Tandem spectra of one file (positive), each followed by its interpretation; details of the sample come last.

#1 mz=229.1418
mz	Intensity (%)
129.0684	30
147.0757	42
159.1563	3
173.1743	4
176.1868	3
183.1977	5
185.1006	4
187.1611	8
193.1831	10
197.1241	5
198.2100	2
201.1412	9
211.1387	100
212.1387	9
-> Best ion formula, uncertain: C12H21O4+. This scan alone may not settle the call. Much of the strong signal is not assigned to this ion. RT 11.1 min.

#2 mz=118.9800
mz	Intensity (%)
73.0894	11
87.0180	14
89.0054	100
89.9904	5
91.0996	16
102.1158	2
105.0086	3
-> Likely inorganic or metal-containing ion. This scan alone may not settle the call. Confidence 0.78. RT 11.1 min.

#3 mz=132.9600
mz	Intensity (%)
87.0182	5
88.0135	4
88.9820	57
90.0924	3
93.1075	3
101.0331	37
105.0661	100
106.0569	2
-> Likely inorganic or metal-containing ion. This scan alone may not settle the call. Confidence 0.78. RT 11.1 min.

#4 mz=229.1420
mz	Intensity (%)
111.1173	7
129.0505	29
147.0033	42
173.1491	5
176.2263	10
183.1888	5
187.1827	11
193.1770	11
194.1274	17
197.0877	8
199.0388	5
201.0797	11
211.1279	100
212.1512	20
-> Best ion formula, uncertain: C12H21O4+. This scan alone may not settle the call. Much of the strong signal is not assigned to this ion. RT 11.1 min.

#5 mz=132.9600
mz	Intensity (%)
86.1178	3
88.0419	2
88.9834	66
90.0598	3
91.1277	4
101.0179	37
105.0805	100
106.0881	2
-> Likely inorganic or metal-containing ion. This scan alone may not settle the call. Confidence 0.78. RT 11.1 min.

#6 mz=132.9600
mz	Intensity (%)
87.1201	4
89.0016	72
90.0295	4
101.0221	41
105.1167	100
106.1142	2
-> Likely inorganic or metal-containing ion. This scan alone may not settle the call. Confidence 0.78. RT 11.1 min.

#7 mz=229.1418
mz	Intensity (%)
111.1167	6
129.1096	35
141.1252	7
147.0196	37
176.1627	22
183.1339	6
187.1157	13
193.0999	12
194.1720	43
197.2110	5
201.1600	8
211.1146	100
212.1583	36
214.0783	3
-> Best ion formula, uncertain: C12H21O4+. This scan alone may not settle the call. Much of the strong signal is not assigned to this ion. RT 11.1 min.

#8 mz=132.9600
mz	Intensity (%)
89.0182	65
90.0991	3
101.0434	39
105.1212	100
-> Likely inorganic or metal-containing ion. This scan alone may not settle the call. Confidence 0.78. RT 11.1 min.

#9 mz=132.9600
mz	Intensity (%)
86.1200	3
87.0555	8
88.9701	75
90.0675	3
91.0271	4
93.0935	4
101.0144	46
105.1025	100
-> Likely inorganic or metal-containing ion. This scan alone may not settle the call. Confidence 0.78. RT 11.1 min.

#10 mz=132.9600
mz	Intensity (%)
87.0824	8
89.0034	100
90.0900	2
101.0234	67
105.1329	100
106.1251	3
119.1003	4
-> Likely inorganic or metal-containing ion. This scan alone may not settle the call. Confidence 0.78. RT 11.1 min.

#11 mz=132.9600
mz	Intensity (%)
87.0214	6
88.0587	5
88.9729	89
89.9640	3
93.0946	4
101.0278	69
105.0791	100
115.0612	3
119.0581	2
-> Likely inorganic or metal-containing ion. This scan alone may not settle the call. Confidence 0.78. RT 11.2 min.

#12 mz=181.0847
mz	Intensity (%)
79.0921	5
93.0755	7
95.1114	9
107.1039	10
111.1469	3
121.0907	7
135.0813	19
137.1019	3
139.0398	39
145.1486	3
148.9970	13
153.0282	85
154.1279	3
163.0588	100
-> Best ion formula, uncertain: C10H13O3+. This scan alone may not settle the call. Much of the strong signal is not assigned to this ion. RT 11.2 min.

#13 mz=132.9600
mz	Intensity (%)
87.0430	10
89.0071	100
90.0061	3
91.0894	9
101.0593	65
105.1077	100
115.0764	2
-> Likely inorganic or metal-containing ion. This scan alone may not settle the call. Confidence 0.78. RT 11.2 min.

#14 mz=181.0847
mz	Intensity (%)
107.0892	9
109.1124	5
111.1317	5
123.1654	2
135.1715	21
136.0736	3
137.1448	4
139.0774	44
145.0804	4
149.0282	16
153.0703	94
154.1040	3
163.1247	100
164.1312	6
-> Best ion formula, uncertain: C10H13O3+. This scan alone may not settle the call. Much of the strong signal is not assigned to this ion. RT 11.2 min.

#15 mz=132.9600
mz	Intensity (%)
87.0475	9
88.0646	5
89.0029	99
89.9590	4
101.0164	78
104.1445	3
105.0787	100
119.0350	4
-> Likely inorganic or metal-containing ion. This scan alone may not settle the call. Confidence 0.78. RT 11.2 min.

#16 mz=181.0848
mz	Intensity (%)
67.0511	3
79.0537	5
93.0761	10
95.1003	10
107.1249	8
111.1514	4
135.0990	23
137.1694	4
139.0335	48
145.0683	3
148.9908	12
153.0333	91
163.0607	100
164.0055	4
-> Best ion formula, uncertain: C10H13O3+. This scan alone may not settle the call. Much of the strong signal is not assigned to this ion. RT 11.2 min.

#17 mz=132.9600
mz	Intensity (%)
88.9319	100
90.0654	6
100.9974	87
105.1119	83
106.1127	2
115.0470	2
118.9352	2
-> Likely inorganic or metal-containing ion. This scan alone may not settle the call. Confidence 0.78. RT 11.2 min.

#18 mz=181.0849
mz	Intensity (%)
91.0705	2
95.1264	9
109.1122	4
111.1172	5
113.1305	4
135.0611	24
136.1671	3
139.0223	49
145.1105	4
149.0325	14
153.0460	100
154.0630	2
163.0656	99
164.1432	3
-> Best ion formula, uncertain: C10H13O3+. This scan alone may not settle the call. Much of the strong signal is not assigned to this ion. RT 11.2 min.

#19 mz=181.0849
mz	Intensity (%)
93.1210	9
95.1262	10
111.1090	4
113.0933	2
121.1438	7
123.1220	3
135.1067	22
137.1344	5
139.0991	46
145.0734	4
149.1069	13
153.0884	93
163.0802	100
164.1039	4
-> Best ion formula, uncertain: C10H13O3+. This scan alone may not settle the call. Much of the strong signal is not assigned to this ion. RT 11.2 min.

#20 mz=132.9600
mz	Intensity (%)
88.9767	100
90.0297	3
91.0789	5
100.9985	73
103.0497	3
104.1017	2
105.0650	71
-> Likely inorganic or metal-containing ion. This scan alone may not settle the call. Confidence 0.78. RT 11.3 min.

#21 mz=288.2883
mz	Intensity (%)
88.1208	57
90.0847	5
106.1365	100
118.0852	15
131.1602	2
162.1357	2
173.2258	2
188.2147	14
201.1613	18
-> Best ion formula, uncertain: C17H38NO2+. This scan alone may not settle the call. Much of the strong signal is not assigned to this ion. RT 11.3 min.

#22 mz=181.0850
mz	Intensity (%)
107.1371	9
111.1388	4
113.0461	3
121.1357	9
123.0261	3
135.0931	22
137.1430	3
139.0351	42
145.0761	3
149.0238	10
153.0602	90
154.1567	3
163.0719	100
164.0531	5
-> Best ion formula, uncertain: C10H13O3+. This scan alone may not settle the call. Much of the strong signal is not assigned to this ion. RT 11.3 min.

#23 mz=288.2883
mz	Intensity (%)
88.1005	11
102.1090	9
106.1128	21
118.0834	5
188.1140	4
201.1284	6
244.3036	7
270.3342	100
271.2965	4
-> Best ion formula, uncertain: C17H38NO2+. This scan alone may not settle the call. Much of the strong signal is not assigned to this ion. RT 11.3 min.

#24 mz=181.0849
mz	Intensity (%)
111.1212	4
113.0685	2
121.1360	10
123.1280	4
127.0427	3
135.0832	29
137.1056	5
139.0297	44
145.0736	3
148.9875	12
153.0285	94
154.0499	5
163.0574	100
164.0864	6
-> Best ion formula, uncertain: C10H13O3+. This scan alone may not settle the call. Much of the strong signal is not assigned to this ion. RT 11.3 min.

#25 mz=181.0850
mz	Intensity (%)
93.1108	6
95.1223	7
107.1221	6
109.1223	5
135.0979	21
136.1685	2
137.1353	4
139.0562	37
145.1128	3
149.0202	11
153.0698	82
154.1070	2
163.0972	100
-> Best ion formula, uncertain: C10H13O3+. This scan alone may not settle the call. Much of the strong signal is not assigned to this ion. RT 11.3 min.

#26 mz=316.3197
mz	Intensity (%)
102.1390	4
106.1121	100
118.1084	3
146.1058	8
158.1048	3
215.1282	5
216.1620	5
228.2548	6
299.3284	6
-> Best ion formula, uncertain: C19H42NO2+. This scan alone may not settle the call. Much of the strong signal is not assigned to this ion. RT 11.3 min.

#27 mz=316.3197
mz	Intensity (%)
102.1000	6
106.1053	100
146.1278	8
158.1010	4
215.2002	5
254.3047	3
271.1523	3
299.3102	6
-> Best ion formula, uncertain: C19H42NO2+. This scan alone may not settle the call. Much of the strong signal is not assigned to this ion. RT 11.3 min.

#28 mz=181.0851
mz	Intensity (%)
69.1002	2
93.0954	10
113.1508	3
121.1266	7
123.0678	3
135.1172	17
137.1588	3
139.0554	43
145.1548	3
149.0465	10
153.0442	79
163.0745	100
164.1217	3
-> Best ion formula, uncertain: C10H13O3+. This scan alone may not settle the call. Much of the strong signal is not assigned to this ion. RT 11.3 min.

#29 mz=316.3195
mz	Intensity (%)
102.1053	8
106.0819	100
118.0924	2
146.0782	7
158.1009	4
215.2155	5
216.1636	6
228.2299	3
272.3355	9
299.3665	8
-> Best ion formula, uncertain: C19H42NO2+. This scan alone may not settle the call. Much of the strong signal is not assigned to this ion. RT 11.3 min.

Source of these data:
Species: Homo sapiens
Instrument: LTQ Orbitrap Velos (Thermo Scientific)
This injection: material: maternal plasma
Project: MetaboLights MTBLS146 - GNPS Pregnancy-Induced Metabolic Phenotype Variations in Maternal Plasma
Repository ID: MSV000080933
